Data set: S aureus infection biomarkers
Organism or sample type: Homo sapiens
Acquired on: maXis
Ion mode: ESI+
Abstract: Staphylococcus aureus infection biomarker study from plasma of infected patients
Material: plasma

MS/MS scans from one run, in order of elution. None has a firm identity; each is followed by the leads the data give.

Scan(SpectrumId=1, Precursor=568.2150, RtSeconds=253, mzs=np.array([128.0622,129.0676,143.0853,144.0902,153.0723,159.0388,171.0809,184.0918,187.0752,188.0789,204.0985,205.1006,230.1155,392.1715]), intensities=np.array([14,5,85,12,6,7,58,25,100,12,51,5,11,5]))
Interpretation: Likely CC(NCCCc1cccc(C(F)(F)F)c1)C1=CC(O)C(OC2OC(C(=O)O)C(O)C(O)C2O)c2ccccc21 or a close isomer (C28H32F3NO8, [M+H]+). Estimated probability 0.74.
Peaks:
  230.1155 C12H15F3N+
  187.0752 C12H11O2+
  153.0723 C6H11F2O2+
  143.0853 C11H11+
  128.0622 C10H8+•
Ranked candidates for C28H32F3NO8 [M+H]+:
  CC(NCCCc1cccc(C(F)(F)F)c1)C1=CC(O)C(OC2OC(C(=O)O)C(O)C(O)C2O)c2ccccc21 0.74
  none of these 0.26

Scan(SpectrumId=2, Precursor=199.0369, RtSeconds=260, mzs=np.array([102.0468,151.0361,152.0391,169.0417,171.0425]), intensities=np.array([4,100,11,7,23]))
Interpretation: Mass differences fit CO to 171.0425. Formula candidates: C10H6F3O+, score 0.17.

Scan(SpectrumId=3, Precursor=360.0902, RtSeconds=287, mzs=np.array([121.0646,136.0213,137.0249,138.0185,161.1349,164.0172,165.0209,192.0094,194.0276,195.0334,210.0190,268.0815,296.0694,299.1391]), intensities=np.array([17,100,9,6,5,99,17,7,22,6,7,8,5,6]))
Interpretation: Tentatively COc1ccc(C2Sc3ccccc3N(CC(=O)O)C(=O)C2O)cc1 (C18H17NO5S, [M+H]+). Estimated probability 0.63.
Peaks:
  194.0276 C9H8NO2S+
  164.0172 C8H6NOS+
  138.0185 C6H4NO3+
  136.0213 C7H6NS+
  121.0646 C8H9O+
Ranked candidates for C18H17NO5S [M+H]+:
  COc1ccc(C2Sc3ccccc3N(CC(=O)O)C(=O)C2O)cc1 0.63
  none of these 0.37

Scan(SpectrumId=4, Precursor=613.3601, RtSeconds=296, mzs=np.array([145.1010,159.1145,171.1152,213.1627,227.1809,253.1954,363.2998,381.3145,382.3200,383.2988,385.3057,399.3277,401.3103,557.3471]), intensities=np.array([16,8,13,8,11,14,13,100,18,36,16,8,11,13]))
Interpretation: Fragments with one fitting formula: 145.1010 C11H13+.

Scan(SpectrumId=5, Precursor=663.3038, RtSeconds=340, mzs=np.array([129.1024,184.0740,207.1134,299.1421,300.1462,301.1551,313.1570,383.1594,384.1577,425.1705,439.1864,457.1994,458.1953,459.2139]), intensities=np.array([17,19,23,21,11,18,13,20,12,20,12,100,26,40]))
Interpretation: Fragments with one fitting formula: 129.1024 C6H13N2O+.

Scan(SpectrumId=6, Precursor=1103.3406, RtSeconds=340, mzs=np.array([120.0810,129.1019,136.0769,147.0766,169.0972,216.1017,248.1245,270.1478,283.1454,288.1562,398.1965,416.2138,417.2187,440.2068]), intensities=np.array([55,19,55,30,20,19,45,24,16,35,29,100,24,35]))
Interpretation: Fragments with one fitting formula: 147.0766 C5H11N2O3+, 120.0810 C8H10N+. Possible markers: 120.0810 (phenylalanine immonium).

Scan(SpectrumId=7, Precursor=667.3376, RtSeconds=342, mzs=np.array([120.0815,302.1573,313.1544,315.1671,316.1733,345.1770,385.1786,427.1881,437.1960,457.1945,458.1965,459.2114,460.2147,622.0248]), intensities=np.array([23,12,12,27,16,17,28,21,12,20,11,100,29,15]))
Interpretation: Fragments with one fitting formula: 120.0815 C8H10N+. Possible markers: 120.0815 (phenylalanine immonium).

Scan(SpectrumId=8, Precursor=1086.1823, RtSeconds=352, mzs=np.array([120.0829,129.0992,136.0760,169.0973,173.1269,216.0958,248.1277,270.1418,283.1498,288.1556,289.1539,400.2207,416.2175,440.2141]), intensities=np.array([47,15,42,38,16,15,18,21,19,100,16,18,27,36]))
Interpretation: Fragments with one fitting formula: 169.0973 C8H13N2O2+, 136.0760 C8H10NO+. Possible markers: 136.0760 (tyrosine immonium).

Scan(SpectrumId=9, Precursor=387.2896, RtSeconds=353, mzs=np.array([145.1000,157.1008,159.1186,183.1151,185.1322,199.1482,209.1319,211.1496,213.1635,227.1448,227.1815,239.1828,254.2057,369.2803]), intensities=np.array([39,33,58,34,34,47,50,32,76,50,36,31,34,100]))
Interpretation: The ion is C25H39O3+. A better scan would help confirm this.

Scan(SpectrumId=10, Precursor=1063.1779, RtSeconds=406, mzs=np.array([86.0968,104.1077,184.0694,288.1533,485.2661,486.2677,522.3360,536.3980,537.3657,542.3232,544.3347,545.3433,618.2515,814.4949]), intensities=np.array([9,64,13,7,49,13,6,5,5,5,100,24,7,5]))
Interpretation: Fragments with one fitting formula: 104.1077 C5H14NO+, 86.0968 C5H12N+. Possible markers: 104.1077 (choline).

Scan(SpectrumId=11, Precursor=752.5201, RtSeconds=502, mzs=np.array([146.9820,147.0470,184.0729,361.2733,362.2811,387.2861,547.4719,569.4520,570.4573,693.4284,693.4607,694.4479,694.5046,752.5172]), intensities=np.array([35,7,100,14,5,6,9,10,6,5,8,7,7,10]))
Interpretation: Ion C42H75NO8P+, likely [M+H]+ of C42H74NO8P; structure open. Estimated probability 0.80.
Peaks:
  752.5172 C42H75NO8P+ precursor
  694.4479 C38H65NO8P+
  569.4520 C30H66O7P+
  547.4719 C35H63O4+
  362.2811 C19H41NO3P+
  361.2733 C23H37O3+
  184.0729 C5H15NO4P+
